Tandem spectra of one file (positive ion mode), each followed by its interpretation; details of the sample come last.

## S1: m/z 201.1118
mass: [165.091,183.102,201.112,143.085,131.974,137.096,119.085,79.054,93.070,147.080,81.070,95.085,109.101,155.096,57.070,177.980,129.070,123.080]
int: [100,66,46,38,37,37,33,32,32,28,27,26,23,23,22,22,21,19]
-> Precursor loses H2O to 183.102, 2 H2O to 165.091, 3 H2O to 147.080, CH2O2 + H2O to 137.096. C10H17O4+; most likely C10H16O4 as [M+H]+. No structure assigned. (p = 0.88). Retention 1.4 min.

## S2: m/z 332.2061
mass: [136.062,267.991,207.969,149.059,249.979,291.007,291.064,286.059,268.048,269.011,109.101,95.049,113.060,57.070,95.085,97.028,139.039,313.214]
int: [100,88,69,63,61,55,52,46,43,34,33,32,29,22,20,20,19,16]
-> Tentative composition C16H30NO6+. A better scan would help confirm this. Retention 1.5 min.

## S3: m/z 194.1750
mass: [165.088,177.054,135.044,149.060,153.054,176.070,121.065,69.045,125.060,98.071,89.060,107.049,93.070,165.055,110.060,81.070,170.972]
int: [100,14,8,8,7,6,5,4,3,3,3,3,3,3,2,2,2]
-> No annotation. Retention 1.5 min.

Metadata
Organism or sample type: Alternaria
Mass spectrometer: Q Exactive
Run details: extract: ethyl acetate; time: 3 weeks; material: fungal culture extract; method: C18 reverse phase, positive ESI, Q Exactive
Data set: Chemical and Genetic Fungal Diversity
